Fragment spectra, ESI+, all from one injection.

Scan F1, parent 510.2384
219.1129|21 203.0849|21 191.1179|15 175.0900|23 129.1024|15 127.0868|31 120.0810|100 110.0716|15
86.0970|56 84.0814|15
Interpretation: Low-mass fragments fit 127.0868 C6H11N2O+, 110.0716 C5H8N3+, 86.0970 C5H12N+, 84.0814 C5H10N+. Often a marker: 86.0970 (leucine or isoleucine immonium); isomers are possible. Formula: undetermined. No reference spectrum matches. tR 4.1 min.

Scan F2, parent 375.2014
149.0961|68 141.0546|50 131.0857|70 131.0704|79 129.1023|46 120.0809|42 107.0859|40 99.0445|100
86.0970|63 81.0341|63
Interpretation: Low-mass fragments fit 149.0961 C10H13O+, 141.0546 C7H9O3+, 131.0857 C10H11+, 131.0704 C6H11O3+, 107.0859 C8H11+, 99.0445 C5H7O2+, 86.0970 C5H12N+, 81.0341 C5H5O+. Often a marker: 86.0970 (leucine or isoleucine immonium); isomers are possible. Formula: undetermined. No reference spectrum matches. tR 4.7 min.

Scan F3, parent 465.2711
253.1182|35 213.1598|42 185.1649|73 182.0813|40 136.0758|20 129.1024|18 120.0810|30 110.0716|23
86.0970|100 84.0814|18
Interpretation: Best ion formula, uncertain: C23H37N4O6+. Likely class: Polypeptides. tR 3.6 min.
Assigned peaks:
- 84.0814 = C5H10N+
- 86.0970 = C5H12N+
- 110.0716 = C5H8N3+
- 136.0758 = C8H10NO+
- 182.0813 = C9H12NO3+
- 185.1649 = C10H21N2O+
- 213.1598 = C11H21N2O2+
- 253.1182 = C12H17N2O4+

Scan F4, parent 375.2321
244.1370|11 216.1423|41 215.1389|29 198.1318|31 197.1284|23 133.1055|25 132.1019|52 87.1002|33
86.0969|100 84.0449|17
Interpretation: Low-mass fragments fit 132.1019 C6H14NO2+, 86.0969 C5H12N+, 84.0449 C4H6NO+. Often a marker: 86.0969 (leucine or isoleucine immonium), 84.0449 (glutamate or glutamine fragment); isomers are possible. Formula candidates: C18H35N2O4S+ (87% of fragment height). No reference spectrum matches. tR 4.0 min.

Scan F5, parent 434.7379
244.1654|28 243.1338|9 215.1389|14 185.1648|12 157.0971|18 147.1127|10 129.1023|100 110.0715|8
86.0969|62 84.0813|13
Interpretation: Low-mass fragments fit 157.0971 C7H13N2O2+, 147.1127 C6H15N2O2+, 110.0715 C5H8N3+, 86.0969 C5H12N+, 84.0813 C5H10N+. Often a marker: 86.0969 (leucine or isoleucine immonium); isomers are possible. Formula: undetermined. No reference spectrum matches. tR 4.6 min.

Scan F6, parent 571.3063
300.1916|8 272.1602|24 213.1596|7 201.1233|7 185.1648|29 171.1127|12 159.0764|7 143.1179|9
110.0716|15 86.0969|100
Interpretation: Low-mass fragments fit 171.1127 C8H15N2O2+, 159.0764 C6H11N2O3+, 143.1179 C7H15N2O+, 110.0716 C5H8N3+, 86.0969 C5H12N+. Often a marker: 86.0969 (leucine or isoleucine immonium); isomers are possible. Formula: undetermined. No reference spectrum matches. tR 4.3 min.

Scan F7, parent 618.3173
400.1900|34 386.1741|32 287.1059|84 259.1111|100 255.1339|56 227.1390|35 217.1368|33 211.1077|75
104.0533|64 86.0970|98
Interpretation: Low-mass fragments fit 86.0970 C5H12N+. Often a marker: 86.0970 (leucine or isoleucine immonium); isomers are possible. Formula candidates: C35H44N3O7+ (88% of fragment height). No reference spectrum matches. tR 4.1 min.

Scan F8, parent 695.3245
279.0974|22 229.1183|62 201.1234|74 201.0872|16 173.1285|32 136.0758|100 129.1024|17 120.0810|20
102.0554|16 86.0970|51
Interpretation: Best ion formula, uncertain: C31H47N6O12+. tR 4.2 min.
Assigned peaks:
- 86.0970 = C5H12N+
- 102.0554 = C4H8NO2+
- 136.0758 = C8H10NO+
- 173.1285 = C8H17N2O2+
- 201.0872 = C8H13N2O4+
- 201.1234 = C9H17N2O3+
- 229.1183 = C10H17N2O4+
- 279.0974 = C13H15N2O5+

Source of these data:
Organism listed for the study: Lingulodinium
Instrument: Q Exactive
Sample: setting: coastal pier, red tide bloom; method: positive mode; material: seawater dissolved organic matter (PPL extracted)
Dataset: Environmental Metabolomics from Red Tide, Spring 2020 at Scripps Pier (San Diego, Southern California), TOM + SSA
